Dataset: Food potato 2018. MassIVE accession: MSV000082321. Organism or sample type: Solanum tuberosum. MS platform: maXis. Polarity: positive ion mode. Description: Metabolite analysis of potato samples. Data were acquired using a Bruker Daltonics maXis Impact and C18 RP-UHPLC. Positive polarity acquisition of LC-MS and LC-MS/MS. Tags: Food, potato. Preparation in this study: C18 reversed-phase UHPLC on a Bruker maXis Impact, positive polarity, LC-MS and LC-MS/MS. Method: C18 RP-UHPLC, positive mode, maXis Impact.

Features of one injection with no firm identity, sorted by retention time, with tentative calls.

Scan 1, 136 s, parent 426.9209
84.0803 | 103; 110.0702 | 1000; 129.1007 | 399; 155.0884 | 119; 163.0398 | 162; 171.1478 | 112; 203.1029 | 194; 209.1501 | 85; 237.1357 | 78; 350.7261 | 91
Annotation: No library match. No formula scored well. Low-mass fragments fit 84.0803 C5H10N+.

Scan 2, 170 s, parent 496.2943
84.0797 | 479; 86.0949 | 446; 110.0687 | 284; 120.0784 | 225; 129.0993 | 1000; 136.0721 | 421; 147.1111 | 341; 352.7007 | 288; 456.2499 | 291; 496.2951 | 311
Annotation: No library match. No formula scored well. Low-mass fragments fit 147.1111 C6H15N2O2+, 86.0949 C5H12N+, 84.0797 C5H10N+. Possible markers: 86.0949 (leucine or isoleucine immonium), 84.0797 (lysine or pipecolate immonium).

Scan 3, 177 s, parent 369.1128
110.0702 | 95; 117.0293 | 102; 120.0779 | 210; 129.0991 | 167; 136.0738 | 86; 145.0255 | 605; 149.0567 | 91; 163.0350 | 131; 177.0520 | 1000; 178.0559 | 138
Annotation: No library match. No formula scored well.

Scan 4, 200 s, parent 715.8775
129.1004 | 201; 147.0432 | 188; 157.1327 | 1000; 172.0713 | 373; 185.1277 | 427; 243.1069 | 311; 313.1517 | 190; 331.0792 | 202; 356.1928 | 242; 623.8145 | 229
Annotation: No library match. No formula scored well.

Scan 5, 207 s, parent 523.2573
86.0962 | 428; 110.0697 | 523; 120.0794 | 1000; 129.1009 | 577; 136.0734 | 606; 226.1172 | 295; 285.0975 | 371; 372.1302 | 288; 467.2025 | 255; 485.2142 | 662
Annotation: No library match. No formula scored well. Low-mass fragments fit 86.0962 C5H12N+. Possible markers: 86.0962 (leucine or isoleucine immonium).

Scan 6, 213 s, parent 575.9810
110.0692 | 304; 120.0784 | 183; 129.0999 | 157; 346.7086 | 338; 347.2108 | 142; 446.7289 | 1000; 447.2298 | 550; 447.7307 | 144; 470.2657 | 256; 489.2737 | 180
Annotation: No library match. No formula scored well.

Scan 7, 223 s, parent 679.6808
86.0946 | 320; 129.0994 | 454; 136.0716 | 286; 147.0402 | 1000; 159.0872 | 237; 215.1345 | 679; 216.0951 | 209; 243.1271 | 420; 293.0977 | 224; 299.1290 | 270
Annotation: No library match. No formula scored well.

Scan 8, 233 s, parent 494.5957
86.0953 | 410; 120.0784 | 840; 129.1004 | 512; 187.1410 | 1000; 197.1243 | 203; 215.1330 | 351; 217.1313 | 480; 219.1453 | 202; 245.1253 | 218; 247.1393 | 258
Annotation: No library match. No formula scored well. Low-mass fragments fit 86.0953 C5H12N+. Possible markers: 86.0953 (leucine or isoleucine immonium).

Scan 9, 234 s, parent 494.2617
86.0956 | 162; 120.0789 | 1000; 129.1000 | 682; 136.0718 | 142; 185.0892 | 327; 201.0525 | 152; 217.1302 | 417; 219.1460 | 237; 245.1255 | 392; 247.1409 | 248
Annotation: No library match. No formula scored well. Low-mass fragments fit 86.0956 C5H12N+. Possible markers: 86.0956 (leucine or isoleucine immonium).

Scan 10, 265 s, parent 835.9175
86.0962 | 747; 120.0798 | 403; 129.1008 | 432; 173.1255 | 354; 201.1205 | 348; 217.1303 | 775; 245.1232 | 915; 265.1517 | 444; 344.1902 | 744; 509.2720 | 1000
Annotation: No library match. No formula scored well. Low-mass fragments fit 86.0962 C5H12N+. Possible markers: 86.0962 (leucine or isoleucine immonium).

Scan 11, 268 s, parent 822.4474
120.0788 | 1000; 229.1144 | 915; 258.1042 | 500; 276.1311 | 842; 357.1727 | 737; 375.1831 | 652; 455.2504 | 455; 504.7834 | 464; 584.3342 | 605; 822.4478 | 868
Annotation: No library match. No formula scored well.

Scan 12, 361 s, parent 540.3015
104.1058 | 237 "C5H14NO+"; 105.1062 | 24; 146.9809 | 183 "C2H5NaO4P+"; 176.9848 | 24; 335.2515 | 67; 336.2557 | 28; 481.2281 | 1000 "C23H39NaO7P+ (C3H9N lost)"; 482.2314 | 301; 483.2350 | 29; 540.3015 | 118 "precursor"
Annotation: Ion C26H48NNaO7P+, likely [M+Na]+ of C26H48NO7P; structure open. Likely class: Glycerophospholipids.

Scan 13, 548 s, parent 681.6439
100.1117 | 98 "C6H14N+"; 364.3564 | 195 "C24H46NO+"; 365.1033 | 38; 381.3822 | 1000 "C24H49N2O+"; 382.3863 | 366; 645.6268 | 718 "C42H81N2O2+ (2 H2O lost)"; 646.6290 | 355; 647.6271 | 60; 663.6391 | 68 "C42H83N2O3+ (H2O lost)"; 681.6442 | 36 "precursor"
Annotation: Tentatively CCCCCCC(O)CCCCCCCCCCC(=O)NCCCCCCNC(=O)CCCCCCCCCCC(O)CCCCCC or a related isomer (C42H84N2O4, [M+H]+). Likely class: Fatty Acyls.
Candidates for C42H84N2O4 [M+H]+, with the chance of each: CCCCCCC(O)CCCCCCCCCCC(=O)NCCCCCCNC(=O)CCCCCCCCCCC(O)CCCCCC 51% | CCCCCCCCC(O)CCCCCCCCC(=O)NCCCCCCNC(=O)CCCCCCCCC(O)CCCCCCCC 4% | none of these 45%
